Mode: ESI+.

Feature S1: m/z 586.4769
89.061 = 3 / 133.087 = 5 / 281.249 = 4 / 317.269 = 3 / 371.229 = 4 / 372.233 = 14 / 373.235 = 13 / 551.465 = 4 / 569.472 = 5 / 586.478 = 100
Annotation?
Best ion formula, uncertain: C30H66NO9+. The selected precursor is its M+2 isotope peak. Retention 2.3 min.

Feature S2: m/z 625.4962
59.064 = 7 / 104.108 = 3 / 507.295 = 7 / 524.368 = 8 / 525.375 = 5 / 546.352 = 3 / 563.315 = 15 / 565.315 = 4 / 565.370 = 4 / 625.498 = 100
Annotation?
Composition C32H69N2O9+; not identified further. Another ion of the same compound would help confirm this. Retention 2.4 min.

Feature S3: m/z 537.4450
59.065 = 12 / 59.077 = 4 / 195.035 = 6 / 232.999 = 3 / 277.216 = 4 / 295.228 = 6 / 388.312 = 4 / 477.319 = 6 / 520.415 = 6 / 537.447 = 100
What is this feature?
Composition C28H61N2O7+; not identified further. Another ion of the same compound would help confirm this. Retention 2.6 min.

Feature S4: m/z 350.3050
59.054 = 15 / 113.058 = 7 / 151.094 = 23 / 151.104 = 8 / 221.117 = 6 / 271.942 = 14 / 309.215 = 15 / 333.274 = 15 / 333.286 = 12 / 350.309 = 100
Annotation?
Best ion formula, uncertain: C22H40NO2+. This scan alone may not settle the call. Retention 2.6 min.

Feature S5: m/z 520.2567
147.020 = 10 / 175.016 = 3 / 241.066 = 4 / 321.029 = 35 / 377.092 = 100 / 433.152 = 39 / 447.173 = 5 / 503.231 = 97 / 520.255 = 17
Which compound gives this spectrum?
Precursor loses NH3 to 503.231. Retention 2.6 min.

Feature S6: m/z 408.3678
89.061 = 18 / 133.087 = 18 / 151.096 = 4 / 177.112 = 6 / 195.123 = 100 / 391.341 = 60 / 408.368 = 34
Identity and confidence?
[M+NH4]+ of C22H46O5; a weak lead is 2-[2-[2-(2-tetradecoxyethoxy)ethoxy]ethoxy]ethanol, CCCCCCCCCCCCCCOCCOCCOCCOCCO or something close to it. Likely class: Organooxygen compounds. Estimated probability 0.51. Retention 2.6 min.
Fragment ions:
m/z 408.368 C22H50NO5+ (precursor)
m/z 391.341 C22H47O5+ (NH3 lost)
m/z 195.123 C8H19O5+
Candidates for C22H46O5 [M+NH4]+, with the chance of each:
2-[2-[2-(2-tetradecoxyethoxy)ethoxy]ethoxy]ethanol, CCCCCCCCCCCCCCOCCOCCOCCOCCO (0.51)
none of these (0.49)

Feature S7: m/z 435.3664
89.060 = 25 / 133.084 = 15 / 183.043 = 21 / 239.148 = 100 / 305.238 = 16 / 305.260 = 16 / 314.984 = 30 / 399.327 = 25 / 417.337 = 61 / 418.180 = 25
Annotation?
Best ion formula, uncertain: C24H51O6+. This scan alone may not settle the call. Retention 2.6 min.

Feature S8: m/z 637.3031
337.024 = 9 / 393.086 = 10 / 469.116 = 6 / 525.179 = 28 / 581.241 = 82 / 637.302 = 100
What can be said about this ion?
Best ion formula, uncertain: C33H51O8P2+. Another ion of the same compound would help confirm this. Estimated probability 0.76. Retention 2.6 min.
Fragment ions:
m/z 637.302 C33H51O8P2+ (precursor)
m/z 581.241 C29H43O8P2+ (C4H8 lost)
m/z 525.179 C25H35O8P2+
m/z 469.116 C21H27O8P2+
m/z 393.086 C15H23O8P2+

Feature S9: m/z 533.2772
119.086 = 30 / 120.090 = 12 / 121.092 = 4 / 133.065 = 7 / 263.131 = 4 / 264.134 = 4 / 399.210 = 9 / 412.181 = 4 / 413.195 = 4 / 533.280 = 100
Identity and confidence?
Low-mass fragments fit 119.086 C9H11+. Retention 2.7 min.

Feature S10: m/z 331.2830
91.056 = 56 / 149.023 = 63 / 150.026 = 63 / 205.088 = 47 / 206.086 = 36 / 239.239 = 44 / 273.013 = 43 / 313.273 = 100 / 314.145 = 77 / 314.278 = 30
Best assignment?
A weak lead: MG 16:0, C19H38O4, [M+H]+. Retention 2.8 min.

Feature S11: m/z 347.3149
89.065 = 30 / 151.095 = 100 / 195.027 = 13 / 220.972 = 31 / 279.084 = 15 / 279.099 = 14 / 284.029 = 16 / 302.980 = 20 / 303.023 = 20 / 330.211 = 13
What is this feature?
Best ion formula, uncertain: C20H43O4+. Retention 2.8 min.

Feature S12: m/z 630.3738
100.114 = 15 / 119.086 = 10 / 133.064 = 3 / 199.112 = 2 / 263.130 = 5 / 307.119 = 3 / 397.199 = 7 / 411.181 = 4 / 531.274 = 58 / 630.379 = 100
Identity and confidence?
Low-mass fragments fit 119.086 C9H11+. Tentative formulas, best first: C32H57NO9P+, score 0.18. Retention 2.9 min.

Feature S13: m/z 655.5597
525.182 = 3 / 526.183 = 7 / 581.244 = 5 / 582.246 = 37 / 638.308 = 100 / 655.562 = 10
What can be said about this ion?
Composition C38H75N2O6+; not identified further. Another ion of the same compound would help confirm this. Much of the strong signal is not assigned to this ion. Retention 2.9 min.

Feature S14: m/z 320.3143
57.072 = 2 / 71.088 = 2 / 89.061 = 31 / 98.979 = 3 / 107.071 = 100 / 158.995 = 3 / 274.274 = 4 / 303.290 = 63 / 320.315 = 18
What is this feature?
[M+NH4]+ of C18H38O3; a weak lead is 2-(2-tetradecoxyethoxy)ethanol, CCCCCCCCCCCCCCOCCOCCO or something close to it. Estimated probability 0.62. Retention 2.9 min.
Fragment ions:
m/z 320.315 C18H42NO3+ (precursor)
m/z 303.290 C18H39O3+ (NH3 lost)
m/z 107.071 C4H11O3+
Candidates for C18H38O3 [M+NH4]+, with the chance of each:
2-(2-tetradecoxyethoxy)ethanol, CCCCCCCCCCCCCCOCCOCCO (0.62)
none of these (0.38)

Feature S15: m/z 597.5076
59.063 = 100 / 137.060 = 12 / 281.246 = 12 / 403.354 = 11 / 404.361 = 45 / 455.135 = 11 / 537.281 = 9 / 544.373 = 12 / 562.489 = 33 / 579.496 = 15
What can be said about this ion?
Best ion formula, uncertain: C36H69O6+. Another ion of the same compound would help confirm this. Retention 3.0 min.

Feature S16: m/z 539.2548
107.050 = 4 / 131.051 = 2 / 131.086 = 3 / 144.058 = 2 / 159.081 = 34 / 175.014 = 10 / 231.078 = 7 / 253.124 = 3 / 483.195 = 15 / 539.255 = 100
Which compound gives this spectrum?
Precursor loses C4H8 to 483.195. Low-mass fragments fit 131.086 C10H11+. Retention 3.0 min.

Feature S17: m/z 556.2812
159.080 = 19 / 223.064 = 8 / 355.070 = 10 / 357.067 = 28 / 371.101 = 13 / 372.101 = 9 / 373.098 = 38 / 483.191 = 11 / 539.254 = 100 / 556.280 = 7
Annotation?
Tentative formulas, best first: C31H40F2N3O2S+, score 0.15; C33H38N3O5+, score 0.09. Retention 3.0 min.

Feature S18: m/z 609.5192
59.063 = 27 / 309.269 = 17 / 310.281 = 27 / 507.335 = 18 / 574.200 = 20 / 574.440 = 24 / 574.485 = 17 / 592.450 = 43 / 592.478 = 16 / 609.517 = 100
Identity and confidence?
Best ion formula, uncertain: C36H69N2O5+. Another ion of the same compound would help confirm this. Retention 3.0 min.

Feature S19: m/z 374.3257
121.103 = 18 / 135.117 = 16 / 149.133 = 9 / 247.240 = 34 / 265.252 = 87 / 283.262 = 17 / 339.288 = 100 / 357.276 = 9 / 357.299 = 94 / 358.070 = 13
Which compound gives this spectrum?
Probably MG 18:1, C21H40O4, as [M+NH4]+. Estimated probability 0.89. Retention 3.0 min.
Fragment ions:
m/z 357.299 C21H41O4+ (NH3 lost)
m/z 339.288 C21H39O3+ (H2O + NH3 lost)
m/z 283.262 C18H35O2+ (C3H9NO2 lost)
m/z 265.252 C18H33O+
m/z 149.133 C11H17+
m/z 135.117 C10H15+

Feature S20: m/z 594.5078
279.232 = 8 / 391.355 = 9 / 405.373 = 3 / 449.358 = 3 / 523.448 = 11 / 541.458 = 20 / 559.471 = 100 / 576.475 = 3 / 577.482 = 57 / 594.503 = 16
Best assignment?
Likely formula C36H64O5 ([M+NH4]+, ion C36H68NO5+). Estimated probability 0.86. Retention 3.0 min.
Fragment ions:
m/z 577.482 C36H65O5+ (NH3 lost)
m/z 559.471 C36H63O4+ (H2O + NH3 lost)
m/z 523.448 C36H59O2+ (H9NO3 lost)
m/z 391.355 C26H47O2+
m/z 279.232 C18H31O2+

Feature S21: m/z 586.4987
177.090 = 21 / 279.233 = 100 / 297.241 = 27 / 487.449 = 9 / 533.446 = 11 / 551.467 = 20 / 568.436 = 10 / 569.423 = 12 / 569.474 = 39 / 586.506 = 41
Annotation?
Precursor loses NH3 to 569.474, H2O + NH3 to 551.467. Tentative formulas, best first: C34H68NO6+, score 0.78. Top candidate: [M+NH4]+ of C34H64O6. Under C34H68NO6+: main product ions: 569.474 C34H65O6+, 551.467 C34H63O5+, 487.449 C33H59O2+, 297.241 C18H33O3+, 279.233 C18H31O2+, 177.090 C11H13O2+. Retention 3.1 min.

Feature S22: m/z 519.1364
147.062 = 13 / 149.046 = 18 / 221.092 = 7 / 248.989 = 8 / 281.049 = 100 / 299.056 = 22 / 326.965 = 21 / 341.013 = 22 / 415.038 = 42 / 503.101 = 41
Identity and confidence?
Reads as siloxane background ion. Estimated probability 0.95. Retention 3.1 min.

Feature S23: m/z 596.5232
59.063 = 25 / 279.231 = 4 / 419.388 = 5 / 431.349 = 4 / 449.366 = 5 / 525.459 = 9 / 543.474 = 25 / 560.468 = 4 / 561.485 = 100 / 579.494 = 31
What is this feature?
Best ion formula, uncertain: C36H70NO5+. Another ion of the same compound would help confirm this. Estimated probability 0.64. Retention 3.2 min.
Fragment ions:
m/z 561.485 C36H65O4+ (H2O + NH3 lost)
m/z 543.474 C36H63O3+ (2 H2O + NH3 lost)
m/z 419.388 C28H51O2+
m/z 279.231 C18H31O2+

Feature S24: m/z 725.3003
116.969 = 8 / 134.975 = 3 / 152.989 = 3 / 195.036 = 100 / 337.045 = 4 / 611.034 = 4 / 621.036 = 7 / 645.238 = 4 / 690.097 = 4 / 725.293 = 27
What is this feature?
Unassigned. Retention 3.2 min.

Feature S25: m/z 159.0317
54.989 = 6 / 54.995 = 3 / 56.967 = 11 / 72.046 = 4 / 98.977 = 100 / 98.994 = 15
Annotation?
Reads as inorganic or metal-containing ion. Estimated probability 0.80. Retention 3.2 min.

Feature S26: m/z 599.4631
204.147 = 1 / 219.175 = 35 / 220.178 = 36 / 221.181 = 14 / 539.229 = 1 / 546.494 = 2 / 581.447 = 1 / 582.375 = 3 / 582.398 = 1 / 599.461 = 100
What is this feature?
Best ion formula, uncertain: C36H64NaO5+. Another ion of the same compound would help confirm this. Retention 3.3 min.

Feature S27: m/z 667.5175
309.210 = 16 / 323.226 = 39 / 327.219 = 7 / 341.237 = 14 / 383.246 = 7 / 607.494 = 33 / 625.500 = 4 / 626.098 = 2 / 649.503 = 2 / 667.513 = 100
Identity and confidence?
Tentative formulas, best first: C45H67N2O2+, score 0.66; C38H71N2O7+, score 0.09. Top candidate: [M+H]+ of C45H66N2O2. Under C45H67N2O2+: assigned ions: 625.500 C44H65O2+, 607.494 C44H63O+, 383.246 C27H31N2+. Retention 3.3 min.

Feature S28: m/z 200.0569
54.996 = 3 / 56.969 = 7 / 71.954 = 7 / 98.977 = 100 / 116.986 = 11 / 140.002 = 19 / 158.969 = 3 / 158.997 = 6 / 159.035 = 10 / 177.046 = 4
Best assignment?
Reads as calcium adduct ion (CaC7H14NO3+). Estimated probability 0.58. Retention 3.3 min.

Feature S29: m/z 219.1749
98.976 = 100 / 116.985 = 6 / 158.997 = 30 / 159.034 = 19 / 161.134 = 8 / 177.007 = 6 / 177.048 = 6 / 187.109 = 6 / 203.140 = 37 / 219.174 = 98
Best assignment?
Composition C15H23O+; not identified further. This scan alone may not settle the call. Much of the strong signal is not assigned to this ion. Retention 3.3 min.

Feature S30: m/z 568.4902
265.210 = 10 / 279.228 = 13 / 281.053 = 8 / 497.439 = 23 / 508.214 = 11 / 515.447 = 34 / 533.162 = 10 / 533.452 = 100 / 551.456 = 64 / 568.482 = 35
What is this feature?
Best ion formula, uncertain: C34H66NO5+. Retention 3.3 min.

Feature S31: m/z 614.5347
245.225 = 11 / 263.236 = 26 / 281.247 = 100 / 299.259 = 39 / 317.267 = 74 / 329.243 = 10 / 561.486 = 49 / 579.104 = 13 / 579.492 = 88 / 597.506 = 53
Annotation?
Likely formula C36H68O6 ([M+NH4]+, ion C36H72NO6+). Estimated probability 0.88. Retention 3.3 min.
Fragment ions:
m/z 597.506 C36H69O6+ (NH3 lost)
m/z 561.486 C36H65O4+ (2 H2O + NH3 lost)
m/z 317.267 C18H37O4+
m/z 299.259 C18H35O3+
m/z 281.247 C18H33O2+
m/z 263.236 C18H31O+

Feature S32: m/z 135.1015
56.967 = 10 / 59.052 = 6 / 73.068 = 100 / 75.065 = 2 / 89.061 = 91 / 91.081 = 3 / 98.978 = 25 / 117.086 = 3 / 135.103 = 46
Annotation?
Precursor loses C2H6O to 89.061. Low-mass fragments fit 89.061 C4H9O2+. Often a marker: 89.061 (polyethylene glycol unit); isomers are possible. Retention 3.4 min.

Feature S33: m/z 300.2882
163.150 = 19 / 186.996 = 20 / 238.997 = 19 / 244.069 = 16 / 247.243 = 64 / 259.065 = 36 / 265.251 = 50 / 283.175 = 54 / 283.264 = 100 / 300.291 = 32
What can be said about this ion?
Composition C18H38NO2+; not identified further. This scan alone may not settle the call. Estimated probability 0.98. Retention 3.4 min.
Fragment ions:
m/z 300.291 C18H38NO2+ (precursor)
m/z 283.264 C18H35O2+ (NH3 lost)
m/z 265.251 C18H33O+ (H2O + NH3 lost)
m/z 247.243 C18H31+ (2 H2O + NH3 lost)
m/z 163.150 C12H19+

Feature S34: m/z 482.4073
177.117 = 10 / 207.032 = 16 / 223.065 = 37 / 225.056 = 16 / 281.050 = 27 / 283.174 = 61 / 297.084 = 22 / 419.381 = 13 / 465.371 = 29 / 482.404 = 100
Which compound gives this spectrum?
Likely formula C25H52O7 ([M+NH4]+, ion C25H56NO7+). Retention 3.4 min.

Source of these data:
Method: positive ion mode
Run type: pooled QC
Study: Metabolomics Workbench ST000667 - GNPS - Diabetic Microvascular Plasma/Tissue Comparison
